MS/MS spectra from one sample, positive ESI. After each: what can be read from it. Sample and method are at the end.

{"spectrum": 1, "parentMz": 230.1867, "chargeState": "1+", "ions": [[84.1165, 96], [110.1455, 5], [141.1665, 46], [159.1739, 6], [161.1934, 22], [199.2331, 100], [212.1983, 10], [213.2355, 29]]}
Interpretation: Ion formula probably C11H24N3O2+. A better scan would help confirm this. Some main peaks are unassigned, so the spectrum may be mixed. It comes off at 241 s.

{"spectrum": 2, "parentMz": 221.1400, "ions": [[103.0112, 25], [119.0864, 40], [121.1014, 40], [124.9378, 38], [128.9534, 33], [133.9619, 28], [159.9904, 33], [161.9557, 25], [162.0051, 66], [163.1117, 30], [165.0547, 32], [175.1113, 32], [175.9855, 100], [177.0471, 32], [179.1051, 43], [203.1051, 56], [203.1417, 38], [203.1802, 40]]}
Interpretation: No formula scored well. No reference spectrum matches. It comes off at 106 s.

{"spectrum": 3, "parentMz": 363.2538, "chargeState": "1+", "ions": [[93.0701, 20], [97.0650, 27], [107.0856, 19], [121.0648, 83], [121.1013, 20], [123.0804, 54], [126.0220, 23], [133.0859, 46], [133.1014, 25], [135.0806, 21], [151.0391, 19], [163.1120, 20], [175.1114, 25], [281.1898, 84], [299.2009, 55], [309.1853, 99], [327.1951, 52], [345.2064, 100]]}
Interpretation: By mass alone: 133.1014 C10H13+, 121.1013 C9H13+, 107.0856 C8H11+, 93.0701 C7H9+. No formula scored well. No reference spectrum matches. It comes off at 179 s.

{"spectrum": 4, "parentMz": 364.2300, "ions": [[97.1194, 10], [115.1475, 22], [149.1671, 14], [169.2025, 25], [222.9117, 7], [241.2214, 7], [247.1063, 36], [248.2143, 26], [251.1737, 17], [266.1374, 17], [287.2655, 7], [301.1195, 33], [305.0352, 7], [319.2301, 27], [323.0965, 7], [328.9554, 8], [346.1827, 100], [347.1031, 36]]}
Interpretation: By mass alone: 115.1475 C8H19+. No formula scored well. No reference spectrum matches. It comes off at 80 s.

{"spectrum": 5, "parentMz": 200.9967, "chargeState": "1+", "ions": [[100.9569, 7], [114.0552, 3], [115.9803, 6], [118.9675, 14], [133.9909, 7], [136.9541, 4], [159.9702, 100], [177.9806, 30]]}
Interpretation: Likely inorganic or metal-containing ion. It comes off at 12 s.

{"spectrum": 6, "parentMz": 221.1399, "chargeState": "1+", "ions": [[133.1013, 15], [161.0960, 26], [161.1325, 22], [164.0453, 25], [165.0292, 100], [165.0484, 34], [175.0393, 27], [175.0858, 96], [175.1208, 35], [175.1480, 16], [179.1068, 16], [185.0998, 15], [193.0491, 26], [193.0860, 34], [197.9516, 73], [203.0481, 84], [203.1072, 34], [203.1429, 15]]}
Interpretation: By mass alone: 161.1325 C12H17+. No formula scored well. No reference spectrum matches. It comes off at 175 s.

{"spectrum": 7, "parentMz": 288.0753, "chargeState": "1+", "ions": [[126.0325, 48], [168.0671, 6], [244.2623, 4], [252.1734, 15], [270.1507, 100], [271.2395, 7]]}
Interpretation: Ion formula C8H18NO8S+; adduct and structure open. A better scan would help confirm this. Some main peaks are unassigned, so the spectrum may be mixed. It comes off at 156 s.

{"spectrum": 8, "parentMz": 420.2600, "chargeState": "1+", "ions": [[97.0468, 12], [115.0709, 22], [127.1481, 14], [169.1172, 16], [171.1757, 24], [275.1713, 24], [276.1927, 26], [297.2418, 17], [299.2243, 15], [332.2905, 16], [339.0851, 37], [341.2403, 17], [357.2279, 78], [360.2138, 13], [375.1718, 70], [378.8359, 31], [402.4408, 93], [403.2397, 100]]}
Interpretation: By mass alone: 171.1757 C11H23O+, 127.1481 C9H19+. No formula scored well. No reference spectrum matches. It comes off at 35 s.

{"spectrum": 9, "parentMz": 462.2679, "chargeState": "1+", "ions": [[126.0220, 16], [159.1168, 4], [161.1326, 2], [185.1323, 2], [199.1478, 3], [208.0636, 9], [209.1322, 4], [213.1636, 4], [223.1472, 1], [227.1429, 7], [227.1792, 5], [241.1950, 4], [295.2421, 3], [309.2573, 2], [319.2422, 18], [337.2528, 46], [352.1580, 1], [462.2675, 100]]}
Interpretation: Ion formula probably C26H40NO4S+. It comes off at 165 s.
Annotated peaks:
126.0220 C2H8NO3S+
159.1168 C12H15+
161.1326 C12H17+
185.1323 C14H17+
199.1478 C15H19+
208.0636 C7H14NO4S+
209.1322 C16H17+
213.1636 C16H21+
227.1429 C16H19O+
227.1792 C17H23+
241.1950 C18H25+
295.2421 C22H31+
319.2422 C24H31+
337.2528 C24H33O+
462.2675 C26H40NO4S+ precursor

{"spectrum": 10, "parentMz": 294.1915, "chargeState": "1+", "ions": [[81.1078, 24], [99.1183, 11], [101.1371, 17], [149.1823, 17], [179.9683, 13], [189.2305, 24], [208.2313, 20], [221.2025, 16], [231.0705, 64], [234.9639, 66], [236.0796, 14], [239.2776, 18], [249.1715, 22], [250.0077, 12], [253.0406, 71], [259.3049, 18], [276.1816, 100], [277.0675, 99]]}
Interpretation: Neutral losses: H2O to 276.1816, CH3NO to 249.1715. No formula scored well. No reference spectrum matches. It comes off at 32 s.

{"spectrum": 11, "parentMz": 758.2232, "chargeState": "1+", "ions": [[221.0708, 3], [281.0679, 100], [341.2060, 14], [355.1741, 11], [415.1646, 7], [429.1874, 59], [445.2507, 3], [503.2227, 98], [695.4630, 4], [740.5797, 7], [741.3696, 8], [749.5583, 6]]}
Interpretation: Likely siloxane background ion. A better scan would help confirm this. It comes off at 142 s.

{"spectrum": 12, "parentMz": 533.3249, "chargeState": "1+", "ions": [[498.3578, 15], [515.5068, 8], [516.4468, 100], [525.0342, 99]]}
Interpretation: Ion formula probably C26H49N2O7S+. Some main peaks are unassigned, so the spectrum may be mixed. It comes off at 164 s.

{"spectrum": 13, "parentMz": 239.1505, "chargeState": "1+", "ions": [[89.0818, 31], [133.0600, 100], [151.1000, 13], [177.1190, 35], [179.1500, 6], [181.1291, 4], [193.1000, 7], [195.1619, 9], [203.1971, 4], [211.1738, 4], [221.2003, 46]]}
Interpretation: Ion formula C10H23O6+; adduct and structure open. A better scan would help confirm this. Some main peaks are unassigned, so the spectrum may be mixed. It comes off at 176 s.

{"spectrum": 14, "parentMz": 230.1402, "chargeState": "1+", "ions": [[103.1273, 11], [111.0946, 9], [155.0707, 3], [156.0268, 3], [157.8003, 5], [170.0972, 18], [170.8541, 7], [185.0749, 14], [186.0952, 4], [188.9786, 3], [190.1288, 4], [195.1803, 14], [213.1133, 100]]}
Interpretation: Neutral losses: NH3 to 213.1133. By mass alone: 170.0972 C12H12N+. No formula scored well. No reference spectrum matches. It comes off at 60 s.

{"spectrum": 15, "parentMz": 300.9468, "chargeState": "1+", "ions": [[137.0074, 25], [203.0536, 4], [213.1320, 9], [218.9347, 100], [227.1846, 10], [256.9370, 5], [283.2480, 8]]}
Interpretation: Probably not a sample metabolite as such: salt cluster ion, C6H9O6Na2K2+. A better scan would help confirm this. It comes off at 206 s.

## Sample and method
Organism: Mus musculus; MERS coronavirus
Mass spectrometer: LTQ Orbitrap Velos
Strain: C57BL/6J-hDPP4
Method: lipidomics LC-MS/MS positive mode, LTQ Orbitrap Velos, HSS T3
Treatment: icMERS-CoV MA1 infection, 5x10^6 pfu
Material: lung
Time: day 7
Dose: 5x10^6 pfu
Project: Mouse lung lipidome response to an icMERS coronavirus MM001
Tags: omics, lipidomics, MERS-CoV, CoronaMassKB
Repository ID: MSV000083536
